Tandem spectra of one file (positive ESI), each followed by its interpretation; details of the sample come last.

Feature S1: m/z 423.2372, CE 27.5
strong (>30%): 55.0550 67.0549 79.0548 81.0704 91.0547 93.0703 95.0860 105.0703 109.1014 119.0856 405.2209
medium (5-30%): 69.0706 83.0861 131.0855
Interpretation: Tentative composition C23H35O7+. The call may need more than this one scan.
Assigned peaks: 131.0855 = C10H11+; 119.0856 = C9H11+; 109.1014 = C8H13+; 105.0703 = C8H9+; 95.0860 = C7H11+; 93.0703 = C7H9+; 91.0547 = C7H7+; 83.0861 = C6H11+; 81.0704 = C6H9+; 79.0548 = C6H7+; 69.0706 = C5H9+; 67.0549 = C5H7+; 55.0550 = C4H7+

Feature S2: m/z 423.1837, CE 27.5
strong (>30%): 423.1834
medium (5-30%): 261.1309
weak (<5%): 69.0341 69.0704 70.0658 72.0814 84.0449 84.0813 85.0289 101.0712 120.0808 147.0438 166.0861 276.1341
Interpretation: Mass differences fit C6H10O5 to 261.1309. By mass alone: 120.0808 C8H10N+, 101.0712 C4H9N2O+, 85.0289 C4H5O2+, 84.0813 C5H10N+, 84.0449 C4H6NO+, 69.0704 C5H9+, 69.0341 C4H5O+. Possible markers: 120.0808 (phenylalanine immonium), 84.0449 (glutamate or glutamine fragment). No formula scored well. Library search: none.

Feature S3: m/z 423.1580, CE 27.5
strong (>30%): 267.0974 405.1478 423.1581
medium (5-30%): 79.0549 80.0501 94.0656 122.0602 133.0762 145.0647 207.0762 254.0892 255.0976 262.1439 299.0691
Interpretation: Mass differences fit H2O to 405.1478. Formula candidates: C20H27N2O6S+ 0.55. The first would be C20H26N2O6S as [M+H]+. Under C20H27N2O6S+: main product ions: 405.1478 C20H25N2O5S+, 267.0974 C12H15N2O5+, 262.1439 C15H20NO3+, 255.0976 C11H15N2O5+, 207.0762 C10H11N2O3+, 145.0647 C10H9O+, 133.0762 C8H9N2+, 122.0602 C7H8NO+, 94.0656 C6H8N+, 80.0501 C5H6N+, 79.0549 C6H7+. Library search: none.

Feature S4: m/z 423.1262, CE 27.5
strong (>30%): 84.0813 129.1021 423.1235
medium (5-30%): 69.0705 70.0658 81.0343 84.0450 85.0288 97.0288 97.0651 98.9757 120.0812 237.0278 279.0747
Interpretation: By mass alone: 129.1021 C6H13N2O+, 120.0812 C8H10N+, 97.0651 C6H9O+, 97.0288 C5H5O2+, 85.0288 C4H5O2+, 84.0813 C5H10N+, 84.0450 C4H6NO+. Possible markers: 120.0812 (phenylalanine immonium), 84.0813 (lysine or pipecolate immonium), 84.0450 (glutamate or glutamine fragment). No formula scored well. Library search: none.

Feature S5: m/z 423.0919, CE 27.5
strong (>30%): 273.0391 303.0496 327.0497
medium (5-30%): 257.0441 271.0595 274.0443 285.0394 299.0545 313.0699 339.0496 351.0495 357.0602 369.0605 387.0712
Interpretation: Tentatively Mangiferin, O=c1c2cc(O)c(O)cc2oc2cc(O)c(C3OC(CO)C(O)C(O)C3O)c(O)c12 (C19H18O11, [M+H]+).
Assigned peaks: 387.0712 = C19H15O9+ (loss of 2 H2O); 369.0605 = C19H13O8+ (loss of 3 H2O); 357.0602 = C18H13O8+ (loss of CH6O3); 327.0497 = C17H11O7+ (loss of C2H8O4); 303.0496 = C15H11O7+ (loss of C4H8O4); 285.0394 = C15H9O6+ (loss of C4H10O5); 273.0391 = C14H9O6+ (loss of C5H10O5); 257.0441 = C14H9O5+ (loss of C5H10O6)
Ranked candidates for C19H18O11 [M+H]+: Mangiferin, O=c1c2cc(O)c(O)cc2oc2cc(O)c(C3OC(CO)C(O)C(O)C3O)c(O)c12: 0.54; Isomangiferin, O=c1c2cc(O)c(O)cc2oc2c(C3OC(CO)C(O)C(O)C3O)c(O)cc(O)c12: 0.03; something else: 0.43

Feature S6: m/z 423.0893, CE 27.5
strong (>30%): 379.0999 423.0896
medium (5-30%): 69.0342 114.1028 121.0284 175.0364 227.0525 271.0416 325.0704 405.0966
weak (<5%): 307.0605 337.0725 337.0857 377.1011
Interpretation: Tentative composition C17H20NaO11+.
Assigned peaks: 423.0896 = C17H20NaO11+ (precursor); 379.0999 = C16H20NaO9+ (loss of CO2); 227.0525 = C8H12NaO6+ (loss of C9H8O5); 175.0364 = C8H8NaO3+; 121.0284 = C7H5O2+; 69.0342 = C4H5O+

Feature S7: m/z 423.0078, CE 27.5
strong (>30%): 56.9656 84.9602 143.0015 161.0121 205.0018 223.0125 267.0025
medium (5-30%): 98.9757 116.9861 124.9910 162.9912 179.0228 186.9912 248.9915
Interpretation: Reads as metal adduct ion.

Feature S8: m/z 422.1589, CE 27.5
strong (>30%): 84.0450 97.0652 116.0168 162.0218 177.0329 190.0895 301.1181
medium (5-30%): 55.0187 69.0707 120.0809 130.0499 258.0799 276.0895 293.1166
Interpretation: Likely formula C16H27N3O8S ([M+H]+, ion C16H28N3O8S+).
Assigned peaks: 293.1166 = C11H21N2O5S+ (loss of C5H7NO3); 258.0799 = C11H16NO4S+ (loss of C5H12N2O4); 190.0895 = C8H16NO2S+; 162.0218 = C5H8NO3S+; 130.0499 = C5H8NO3+; 120.0809 = C8H10N+; 116.0168 = C4H6NOS+; 97.0652 = C6H9O+; 84.0450 = C4H6NO+; 69.0707 = C5H9+; 55.0187 = C3H3O+
Ranked candidates for C16H27N3O8S [M+H]+: CCCC(CC(=O)O)SCC(NC(=O)CCC(N)C(=O)O)C(=O)NCC(=O)O (in silico): 0.11; CCC(O)C(CC=O)SCC(NC(=O)CCC(N)C(=O)O)C(=O)NCC(=O)O (in silico): 0.03; something else: 0.86

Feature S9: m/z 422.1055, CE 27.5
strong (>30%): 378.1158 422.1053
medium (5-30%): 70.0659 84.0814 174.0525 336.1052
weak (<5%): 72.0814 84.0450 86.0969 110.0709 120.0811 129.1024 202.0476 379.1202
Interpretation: Likely formula C17H21NO10 ([M+Na]+, ion C17H21NNaO10+).
Assigned peaks: 422.1053 = C17H21NNaO10+ (precursor); 378.1158 = C16H21NNaO8+ (loss of CO2); 336.1052 = C14H19NNaO7+ (loss of C3H2O3); 202.0476 = C9H9NNaO3+; 174.0525 = C8H9NNaO2+; 120.0811 = C8H10N+; 86.0969 = C5H12N+; 84.0814 = C5H10N+; 84.0450 = C4H6NO+; 72.0814 = C4H10N+; 70.0659 = C4H8N+
Ranked candidates for C17H21NO10 [M+Na]+: CC(=O)Nc1ccc(OC2OC(COC(=O)CC(=O)O)C(O)C(O)C2O)cc1 (in silico): 0.07; O=C(O)CC(=O)OCC1OC(Oc2cc3c(cc2O)NCC3)C(O)C(O)C1O (in silico): 0.03; something else: 0.90

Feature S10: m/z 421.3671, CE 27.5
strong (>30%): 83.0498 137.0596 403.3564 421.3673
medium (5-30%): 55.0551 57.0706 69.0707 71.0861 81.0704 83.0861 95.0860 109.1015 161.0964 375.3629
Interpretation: Likely formula C27H48O3 ([M+H]+, ion C27H49O3+).
Assigned peaks: 421.3673 = C27H49O3+ (precursor); 375.3629 = C26H47O+ (loss of CH2O2); 161.0964 = C11H13O+; 137.0596 = C8H9O2+; 109.1015 = C8H13+; 95.0860 = C7H11+; 83.0861 = C6H11+; 83.0498 = C5H7O+; 81.0704 = C6H9+; 71.0861 = C5H11+; 69.0707 = C5H9+; 57.0706 = C4H9+; 55.0551 = C4H7+

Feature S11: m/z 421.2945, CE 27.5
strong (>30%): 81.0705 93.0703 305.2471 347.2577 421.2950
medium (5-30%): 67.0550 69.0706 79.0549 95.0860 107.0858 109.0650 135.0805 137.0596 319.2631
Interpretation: Ion formula C25H41O5+; adduct and structure open.
Assigned peaks: 421.2950 = C25H41O5+ (precursor); 319.2631 = C21H35O2+ (loss of C4H6O3); 137.0596 = C8H9O2+; 135.0805 = C9H11O+; 109.0650 = C7H9O+; 107.0858 = C8H11+; 95.0860 = C7H11+; 93.0703 = C7H9+; 81.0705 = C6H9+; 79.0549 = C6H7+; 69.0706 = C5H9+; 67.0550 = C5H7+

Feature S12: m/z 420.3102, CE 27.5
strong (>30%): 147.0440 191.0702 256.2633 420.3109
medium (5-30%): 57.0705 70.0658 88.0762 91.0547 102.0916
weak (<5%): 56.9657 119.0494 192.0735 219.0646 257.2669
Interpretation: Tentative composition C25H42NO4+.
Assigned peaks: 420.3109 = C25H42NO4+ (precursor); 256.2633 = C16H34NO+ (loss of C9H8O3); 191.0702 = C11H11O3+; 147.0440 = C9H7O2+; 102.0916 = C5H12NO+; 91.0547 = C7H7+; 88.0762 = C4H10NO+; 70.0658 = C4H8N+; 57.0705 = C4H9+

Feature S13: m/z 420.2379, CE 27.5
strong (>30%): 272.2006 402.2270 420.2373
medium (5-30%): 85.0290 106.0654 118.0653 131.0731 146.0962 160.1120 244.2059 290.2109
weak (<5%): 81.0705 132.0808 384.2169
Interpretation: Tentative composition C23H34NO6+.
Assigned peaks: 420.2373 = C23H34NO6+ (precursor); 384.2169 = C23H30NO4+ (loss of 2 H2O); 272.2006 = C18H26NO+ (loss of C5H8O5); 244.2059 = C17H26N+ (loss of C6H8O6); 160.1120 = C11H14N+; 146.0962 = C10H12N+; 132.0808 = C9H10N+; 131.0731 = C9H9N+•; 118.0653 = C8H8N+; 106.0654 = C7H8N+; 85.0290 = C4H5O2+; 81.0705 = C6H9+

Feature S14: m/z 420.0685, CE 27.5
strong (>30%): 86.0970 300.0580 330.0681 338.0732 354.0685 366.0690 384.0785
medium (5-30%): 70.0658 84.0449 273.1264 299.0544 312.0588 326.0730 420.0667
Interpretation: By mass alone: 86.0970 C5H12N+, 84.0449 C4H6NO+. Possible markers: 86.0970 (leucine or isoleucine immonium), 84.0449 (glutamate or glutamine fragment). No formula scored well. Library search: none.

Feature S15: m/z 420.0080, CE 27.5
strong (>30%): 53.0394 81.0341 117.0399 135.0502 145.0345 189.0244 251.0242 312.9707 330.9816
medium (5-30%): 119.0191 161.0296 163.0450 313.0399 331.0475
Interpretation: By mass alone: 81.0341 C5H5O+. No formula scored well. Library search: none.

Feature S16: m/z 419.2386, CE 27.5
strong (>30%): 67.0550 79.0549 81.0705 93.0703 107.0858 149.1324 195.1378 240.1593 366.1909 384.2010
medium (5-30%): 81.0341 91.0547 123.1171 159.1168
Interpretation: By mass alone: 159.1168 C12H15+, 149.1324 C11H17+, 123.1171 C9H15+, 107.0858 C8H11+, 93.0703 C7H9+, 91.0547 C7H7+, 81.0705 C6H9+. Possible markers: 91.0547 (benzyl or tropylium). Formula candidates: C19H35N2O8+ 0.36. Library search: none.

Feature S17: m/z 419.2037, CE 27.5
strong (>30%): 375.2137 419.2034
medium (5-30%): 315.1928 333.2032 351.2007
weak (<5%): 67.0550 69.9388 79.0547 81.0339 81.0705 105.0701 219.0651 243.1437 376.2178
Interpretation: Likely formula C21H32O7 ([M+Na]+, ion C21H32NaO7+).

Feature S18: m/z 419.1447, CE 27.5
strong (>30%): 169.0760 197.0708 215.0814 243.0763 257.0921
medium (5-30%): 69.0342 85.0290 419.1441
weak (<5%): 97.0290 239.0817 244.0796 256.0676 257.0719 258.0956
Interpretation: Mass differences fit C6H10O5 to 257.0921. Formula candidates: C20H23N2O8+ 0.63. The first would be C20H22N2O8 as [M+H]+. Under C20H23N2O8+: peaks explained: 257.0921 C14H13N2O3+, 257.0719 C17H9N2O+, 243.0763 C13H11N2O3+, 239.0817 C14H11N2O2+, 215.0814 C12H11N2O2+, 197.0708 C12H9N2O+, 169.0760 C11H9N2+, 85.0290 C4H5O2+, 69.0342 C4H5O+. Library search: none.

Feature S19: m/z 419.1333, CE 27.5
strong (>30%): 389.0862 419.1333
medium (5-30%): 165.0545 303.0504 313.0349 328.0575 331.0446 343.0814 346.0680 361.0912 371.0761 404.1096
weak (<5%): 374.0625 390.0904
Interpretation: Ion formula C21H23O9+; adduct and structure open.

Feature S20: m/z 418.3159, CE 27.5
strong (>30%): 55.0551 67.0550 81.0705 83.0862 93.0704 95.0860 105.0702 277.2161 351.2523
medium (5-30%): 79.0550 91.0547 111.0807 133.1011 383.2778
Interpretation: Likely formula C22H40O6 ([M+NH4]+, ion C22H44NO6+).
Assigned peaks: 133.1011 = C10H13+; 111.0807 = C7H11O+; 105.0702 = C8H9+; 95.0860 = C7H11+; 93.0704 = C7H9+; 91.0547 = C7H7+; 83.0862 = C6H11+; 81.0705 = C6H9+; 79.0550 = C6H7+; 67.0550 = C5H7+; 55.0551 = C4H7+

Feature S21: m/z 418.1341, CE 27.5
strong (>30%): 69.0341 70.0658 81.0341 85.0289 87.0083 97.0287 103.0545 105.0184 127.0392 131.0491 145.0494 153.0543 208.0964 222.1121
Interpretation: Tentative composition C17H24NO11+.
Assigned peaks: 222.1121 = C12H16NO3+ (loss of C5H8O8); 208.0964 = C11H14NO3+; 153.0543 = C8H9O3+; 145.0494 = C6H9O4+; 131.0491 = C9H7O+; 127.0392 = C6H7O3+; 105.0184 = C3H5O4+; 103.0545 = C8H7+; 97.0287 = C5H5O2+; 87.0083 = C3H3O3+; 85.0289 = C4H5O2+; 81.0341 = C5H5O+; 69.0341 = C4H5O+

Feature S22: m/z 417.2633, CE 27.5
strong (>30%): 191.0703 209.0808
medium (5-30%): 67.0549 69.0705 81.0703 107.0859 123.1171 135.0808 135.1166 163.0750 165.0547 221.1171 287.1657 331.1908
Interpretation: Likely formula C25H36O5 ([M+H]+, ion C25H37O5+).
Assigned peaks: 331.1908 = C20H27O4+ (loss of C5H10O); 287.1657 = C18H23O3+ (loss of C7H14O2); 221.1171 = C13H17O3+ (loss of C12H20O2); 209.0808 = C11H13O4+; 191.0703 = C11H11O3+; 165.0547 = C9H9O3+; 163.0750 = C10H11O2+; 135.1166 = C10H15+; 135.0808 = C9H11O+; 123.1171 = C9H15+; 107.0859 = C8H11+; 81.0703 = C6H9+; 69.0705 = C5H9+; 67.0549 = C5H7+

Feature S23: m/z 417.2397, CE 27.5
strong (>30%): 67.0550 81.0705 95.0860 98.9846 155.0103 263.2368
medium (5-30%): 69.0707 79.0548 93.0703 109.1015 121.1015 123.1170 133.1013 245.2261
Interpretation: Tentative composition C21H38O6P+.
Assigned peaks: 263.2368 = C18H31O+ (loss of C3H7O5P); 245.2261 = C18H29+ (loss of C3H9O6P); 155.0103 = C3H8O5P+; 133.1013 = C10H13+; 123.1170 = C9H15+; 121.1015 = C9H13+; 109.1015 = C8H13+; 98.9846 = H4O4P+; 95.0860 = C7H11+; 93.0703 = C7H9+; 81.0705 = C6H9+; 79.0548 = C6H7+; 69.0707 = C5H9+; 67.0550 = C5H7+
Ranked candidates for C21H37O6P [M+H]+: CPA(18:2(9Z,12Z)/0:0), CCCCCC=CCC=CCCCCCCCC(=O)OCC1COP(=O)(O)O1: 0.43; something else: 0.57

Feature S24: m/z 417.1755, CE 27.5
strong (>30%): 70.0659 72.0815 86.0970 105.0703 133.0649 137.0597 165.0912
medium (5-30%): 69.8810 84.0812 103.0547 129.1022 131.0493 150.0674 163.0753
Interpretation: By mass alone: 129.1022 C6H13N2O+, 105.0703 C8H9+, 103.0547 C8H7+, 86.0970 C5H12N+, 84.0812 C5H10N+. Possible markers: 86.0970 (leucine or isoleucine immonium), 84.0812 (lysine or pipecolate immonium). No formula scored well. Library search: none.

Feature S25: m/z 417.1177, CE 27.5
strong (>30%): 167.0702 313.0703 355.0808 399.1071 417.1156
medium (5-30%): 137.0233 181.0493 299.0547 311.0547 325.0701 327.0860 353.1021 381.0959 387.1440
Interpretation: Mass differences fit CH2O2 + H2O to 353.1021. By mass alone: 137.0233 C7H5O3+. No formula scored well. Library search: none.

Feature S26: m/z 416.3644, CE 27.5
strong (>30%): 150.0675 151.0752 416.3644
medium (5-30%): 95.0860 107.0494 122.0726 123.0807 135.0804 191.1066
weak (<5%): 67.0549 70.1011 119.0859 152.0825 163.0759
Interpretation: By mass alone: 135.0804 C9H11O+, 123.0807 C8H11O+, 107.0494 C7H7O+, 95.0860 C7H11+. No formula scored well. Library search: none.

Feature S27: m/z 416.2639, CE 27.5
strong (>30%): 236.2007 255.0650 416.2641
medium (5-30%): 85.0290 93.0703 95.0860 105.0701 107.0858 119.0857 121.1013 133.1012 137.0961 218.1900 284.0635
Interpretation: Tentative composition C21H38NO7+.
Assigned peaks: 416.2641 = C21H38NO7+ (precursor); 236.2007 = C15H26NO+ (loss of C6H12O6); 218.1900 = C15H24N+ (loss of C6H14O7); 137.0961 = C9H13O+; 133.1012 = C10H13+; 121.1013 = C9H13+; 119.0857 = C9H11+; 107.0858 = C8H11+; 105.0701 = C8H9+; 95.0860 = C7H11+; 93.0703 = C7H9+; 85.0290 = C4H5O2+
Ranked candidates for C21H37NO7 [M+H]+: CC1C(OC2OC(CO)C(O)C(O)C2O)C(C)(O)C2CCNCCC=C2C1(C)C: 0.11; something else: 0.89

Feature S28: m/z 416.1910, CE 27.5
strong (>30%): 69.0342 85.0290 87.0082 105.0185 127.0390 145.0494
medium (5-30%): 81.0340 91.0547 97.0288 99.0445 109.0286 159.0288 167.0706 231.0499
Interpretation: Tentatively Cc1ccc(C(C)C)cc1OC1OC(COC(=O)CC(=O)O)C(O)C(O)C1O or a related isomer (C19H26O9, [M+NH4]+).
Assigned peaks: 231.0499 = C9H11O7+ (loss of C10H19NO2); 167.0706 = C9H11O3+; 159.0288 = C6H7O5+; 145.0494 = C6H9O4+; 127.0390 = C6H7O3+; 109.0286 = C6H5O2+; 105.0185 = C3H5O4+; 99.0445 = C5H7O2+; 97.0288 = C5H5O2+; 91.0547 = C7H7+; 87.0082 = C3H3O3+; 85.0290 = C4H5O2+; 81.0340 = C5H5O+; 69.0342 = C4H5O+
Ranked candidates for C19H26O9 [M+NH4]+: Cc1ccc(C(C)C)cc1OC1OC(COC(=O)CC(=O)O)C(O)C(O)C1O: 0.26; Cc1ccc(C(C)C)c(OC2OC(COC(=O)CC(=O)O)C(O)C(O)C2O)c1 (in silico): 0.03; something else: 0.71

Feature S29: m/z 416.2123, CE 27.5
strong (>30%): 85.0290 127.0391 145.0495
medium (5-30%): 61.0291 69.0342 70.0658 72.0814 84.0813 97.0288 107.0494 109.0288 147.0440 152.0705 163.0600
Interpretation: Tentatively CCCCOC1OC(CO)C(OC2OC(CO)C(O)C(O)C2O)C(O)C1O or a related isomer (C16H30O11, [M+NH4]+).
Assigned peaks: 163.0600 = C6H11O5+; 152.0705 = C8H10NO2+; 147.0440 = C9H7O2+; 145.0495 = C6H9O4+; 127.0391 = C6H7O3+; 109.0288 = C6H5O2+; 107.0494 = C7H7O+; 97.0288 = C5H5O2+; 85.0290 = C4H5O2+; 69.0342 = C4H5O+; 61.0291 = C2H5O2+
Ranked candidates for C16H30O11 [M+NH4]+: CCCCOC1OC(CO)C(OC2OC(CO)C(O)C(O)C2O)C(O)C1O: 0.34; something else: 0.66

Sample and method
Source given for the study: Passiflora edulis
MS platform: Q Exactive
Project: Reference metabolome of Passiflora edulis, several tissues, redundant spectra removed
